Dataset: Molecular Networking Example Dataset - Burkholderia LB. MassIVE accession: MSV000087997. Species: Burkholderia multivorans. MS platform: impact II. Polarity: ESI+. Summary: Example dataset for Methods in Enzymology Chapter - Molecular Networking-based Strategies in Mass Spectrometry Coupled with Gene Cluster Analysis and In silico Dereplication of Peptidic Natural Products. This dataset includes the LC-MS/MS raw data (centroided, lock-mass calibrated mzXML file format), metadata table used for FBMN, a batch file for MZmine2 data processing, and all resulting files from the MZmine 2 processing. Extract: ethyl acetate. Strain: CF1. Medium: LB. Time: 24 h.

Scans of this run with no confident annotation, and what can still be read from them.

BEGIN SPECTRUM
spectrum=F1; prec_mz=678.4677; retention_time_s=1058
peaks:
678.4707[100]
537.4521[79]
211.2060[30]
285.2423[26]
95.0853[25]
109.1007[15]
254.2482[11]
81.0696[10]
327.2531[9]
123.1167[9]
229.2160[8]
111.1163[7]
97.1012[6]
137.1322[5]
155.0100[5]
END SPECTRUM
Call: [M+H]+ of C35H68NO9P; a weak lead is CCCCCCCCCCCCCC(=O)NCCOP(=O)(O)OCC(COC(=O)CCCCCCC)OC(=O)CCCCCCC or something close to it. Class: Glycerophospholipids.
Peak assignments: 678.4707 = C35H69NO9P+ (precursor); 537.4521 = C33H61O5+; 327.2531 = C19H35O4+; 285.2423 = C17H33O3+; 254.2482 = C16H32NO+; 229.2160 = C14H29O2+; 211.2060 = C14H27O+; 155.0100 = C3H8O5P+; 137.1322 = C10H17+; 123.1167 = C9H15+; 111.1163 = C8H15+; 109.1007 = C8H13+; 97.1012 = C7H13+; 95.0853 = C7H11+; 81.0696 = C6H9+

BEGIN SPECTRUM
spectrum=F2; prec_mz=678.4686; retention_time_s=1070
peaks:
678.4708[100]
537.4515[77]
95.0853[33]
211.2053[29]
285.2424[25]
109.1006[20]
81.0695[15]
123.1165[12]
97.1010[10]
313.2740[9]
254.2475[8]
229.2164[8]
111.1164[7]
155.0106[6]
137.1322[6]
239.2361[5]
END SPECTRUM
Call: [M+H]+ of C35H68NO9P; a weak lead is CCCCCCCCCCCCCC(=O)NCCOP(=O)(O)OCC(COC(=O)CCCCCCC)OC(=O)CCCCCCC or something close to it.
Peak assignments: 678.4708 = C35H69NO9P+ (precursor); 537.4515 = C33H61O5+; 313.2740 = C19H37O3+; 285.2424 = C17H33O3+; 254.2475 = C16H32NO+; 239.2361 = C16H31O+; 229.2164 = C14H29O2+; 211.2053 = C14H27O+; 155.0106 = C3H8O5P+; 137.1322 = C10H17+; 123.1165 = C9H15+; 111.1164 = C8H15+; 109.1006 = C8H13+; 97.1010 = C7H13+; 95.0853 = C7H11+; 81.0695 = C6H9+

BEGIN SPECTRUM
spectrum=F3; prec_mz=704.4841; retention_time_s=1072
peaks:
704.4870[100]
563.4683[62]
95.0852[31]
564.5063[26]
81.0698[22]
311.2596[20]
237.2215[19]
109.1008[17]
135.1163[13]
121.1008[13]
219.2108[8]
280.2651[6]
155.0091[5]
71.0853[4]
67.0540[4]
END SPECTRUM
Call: Tentative composition C37H71NO9P+.
Peak assignments: 704.4870 = C37H71NO9P+ (precursor); 563.4683 = C35H63O5+; 311.2596 = C19H35O3+; 280.2651 = C18H34NO+; 237.2215 = C16H29O+; 219.2108 = C16H27+; 155.0091 = C3H8O5P+; 135.1163 = C10H15+; 121.1008 = C9H13+; 109.1008 = C8H13+; 95.0852 = C7H11+; 81.0698 = C6H9+; 71.0853 = C5H11+; 67.0540 = C5H7+

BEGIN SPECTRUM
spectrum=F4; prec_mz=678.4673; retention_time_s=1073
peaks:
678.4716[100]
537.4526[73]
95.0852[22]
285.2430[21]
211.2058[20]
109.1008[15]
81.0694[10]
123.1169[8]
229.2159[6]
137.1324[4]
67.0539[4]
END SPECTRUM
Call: Tentative composition C35H69NO9P+.
Peak assignments: 678.4716 = C35H69NO9P+ (precursor); 537.4526 = C33H61O5+; 285.2430 = C17H33O3+; 229.2159 = C14H29O2+; 211.2058 = C14H27O+; 137.1324 = C10H17+; 123.1169 = C9H15+; 109.1008 = C8H13+; 95.0852 = C7H11+; 81.0694 = C6H9+; 67.0539 = C5H7+

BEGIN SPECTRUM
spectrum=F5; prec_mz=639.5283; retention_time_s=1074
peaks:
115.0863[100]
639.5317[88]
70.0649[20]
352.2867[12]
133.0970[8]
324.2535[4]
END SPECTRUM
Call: C37H71N2O6+; most likely C37H70N2O6 as [M+H]+. No structure assigned.
Peak assignments: 639.5317 = C37H71N2O6+ (precursor); 352.2867 = C21H38NO3+; 324.2535 = C19H34NO3+; 133.0970 = C5H13N2O2+; 115.0863 = C5H11N2O+; 70.0649 = C4H8N+

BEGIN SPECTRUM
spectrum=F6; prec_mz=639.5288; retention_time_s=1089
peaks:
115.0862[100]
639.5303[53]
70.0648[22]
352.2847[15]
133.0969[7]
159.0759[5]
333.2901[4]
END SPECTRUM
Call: C37H71N2O6+; most likely C37H70N2O6 as [M+H]+. No structure assigned.
Peak assignments: 639.5303 = C37H71N2O6+ (precursor); 352.2847 = C21H38NO3+; 333.2901 = C21H37N2O+; 159.0759 = C6H11N2O3+; 133.0969 = C5H13N2O2+; 115.0862 = C5H11N2O+; 70.0648 = C4H8N+

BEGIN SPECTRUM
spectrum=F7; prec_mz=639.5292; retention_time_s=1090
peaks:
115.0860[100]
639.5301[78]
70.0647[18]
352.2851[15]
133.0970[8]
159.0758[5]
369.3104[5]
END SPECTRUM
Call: C37H71N2O6+; most likely C37H70N2O6 as [M+H]+. No structure assigned. Class: Carboxylic acids and derivatives.
Peak assignments: 639.5301 = C37H71N2O6+ (precursor); 369.3104 = C21H41N2O3+; 352.2851 = C21H38NO3+; 159.0758 = C6H11N2O3+; 133.0970 = C5H13N2O2+; 115.0860 = C5H11N2O+; 70.0647 = C4H8N+

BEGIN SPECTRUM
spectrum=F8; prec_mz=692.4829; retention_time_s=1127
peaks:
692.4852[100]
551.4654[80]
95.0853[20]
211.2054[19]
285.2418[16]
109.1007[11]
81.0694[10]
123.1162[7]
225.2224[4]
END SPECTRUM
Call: Tentative composition C36H71NO9P+. Class: Glycerophospholipids.
Peak assignments: 692.4852 = C36H71NO9P+ (precursor); 551.4654 = C34H63O5+; 285.2418 = C17H33O3+; 225.2224 = C15H29O+; 211.2054 = C14H27O+; 123.1162 = C9H15+; 109.1007 = C8H13+; 95.0853 = C7H11+; 81.0694 = C6H9+

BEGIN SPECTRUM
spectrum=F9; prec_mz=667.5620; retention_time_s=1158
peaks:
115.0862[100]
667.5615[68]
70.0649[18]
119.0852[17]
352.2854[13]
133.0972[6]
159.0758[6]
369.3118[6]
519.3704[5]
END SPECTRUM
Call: Tentative composition C39H75N2O6+. Class: Carboxylic acids and derivatives.
Peak assignments: 667.5615 = C39H75N2O6+ (precursor); 369.3118 = C21H41N2O3+; 352.2854 = C21H38NO3+; 159.0758 = C6H11N2O3+; 133.0972 = C5H13N2O2+; 119.0852 = C9H11+; 115.0862 = C5H11N2O+; 70.0649 = C4H8N+

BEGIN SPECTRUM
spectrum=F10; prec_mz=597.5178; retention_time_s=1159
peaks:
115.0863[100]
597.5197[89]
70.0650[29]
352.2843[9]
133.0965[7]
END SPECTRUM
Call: [M+H]+ of C35H68N2O5; a weak lead is 5-amino-2-(9-undecanoyloxynonadecanoylamino)pentanoic acid, CCCCCCCCCCC(=O)OC(CCCCCCCCCC)CCCCCCCC(=O)NC(CCCN)C(=O)O or something close to it. Class: Carboxylic acids and derivatives.
Peak assignments: 597.5197 = C35H69N2O5+ (precursor); 352.2843 = C21H38NO3+; 133.0965 = C5H13N2O2+; 115.0863 = C5H11N2O+; 70.0650 = C4H8N+

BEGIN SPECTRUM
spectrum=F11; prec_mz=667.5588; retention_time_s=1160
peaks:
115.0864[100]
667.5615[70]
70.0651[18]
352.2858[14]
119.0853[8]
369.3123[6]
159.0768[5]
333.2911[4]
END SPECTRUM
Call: Tentative composition C39H75N2O6+. Class: Carboxylic acids and derivatives.
Peak assignments: 667.5615 = C39H75N2O6+ (precursor); 369.3123 = C21H41N2O3+; 352.2858 = C21H38NO3+; 333.2911 = C21H37N2O+; 159.0768 = C6H11N2O3+; 119.0853 = C9H11+; 115.0864 = C5H11N2O+; 70.0651 = C4H8N+

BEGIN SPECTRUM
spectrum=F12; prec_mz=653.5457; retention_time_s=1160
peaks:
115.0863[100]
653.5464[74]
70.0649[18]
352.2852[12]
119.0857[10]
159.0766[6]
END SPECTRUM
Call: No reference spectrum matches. Tentative formulas, best first: C38H73N2O6+ (100% of fragment height). Small ions: 119.0857 C9H11+, 115.0863 C5H11N2O+, 70.0649 C4H8N+.

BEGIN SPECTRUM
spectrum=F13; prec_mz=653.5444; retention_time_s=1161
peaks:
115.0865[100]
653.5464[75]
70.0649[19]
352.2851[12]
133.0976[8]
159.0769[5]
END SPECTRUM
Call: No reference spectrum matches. Tentative formulas, best first: C38H73N2O6+ (100% of fragment height). Small ions: 115.0865 C5H11N2O+, 70.0649 C4H8N+.

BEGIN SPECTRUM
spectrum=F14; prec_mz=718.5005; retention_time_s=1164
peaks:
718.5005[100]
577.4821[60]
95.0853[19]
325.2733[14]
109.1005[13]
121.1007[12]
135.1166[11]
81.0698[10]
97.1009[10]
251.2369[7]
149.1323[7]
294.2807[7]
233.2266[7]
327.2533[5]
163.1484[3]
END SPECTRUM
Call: Tentative composition C38H73NO9P+.
Peak assignments: 718.5005 = C38H73NO9P+ (precursor); 577.4821 = C36H65O5+; 327.2533 = C19H35O4+; 325.2733 = C20H37O3+; 294.2807 = C19H36NO+; 251.2369 = C17H31O+; 233.2266 = C17H29+; 163.1484 = C12H19+; 149.1323 = C11H17+; 135.1166 = C10H15+; 121.1007 = C9H13+; 109.1005 = C8H13+; 97.1009 = C7H13+; 95.0853 = C7H11+; 81.0698 = C6H9+

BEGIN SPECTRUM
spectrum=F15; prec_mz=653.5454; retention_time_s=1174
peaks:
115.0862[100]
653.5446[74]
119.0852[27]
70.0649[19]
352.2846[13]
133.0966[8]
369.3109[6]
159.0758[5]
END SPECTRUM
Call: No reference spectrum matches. Tentative formulas, best first: C38H73N2O6+ (100% of fragment height). Small ions: 115.0862 C5H11N2O+, 70.0649 C4H8N+.
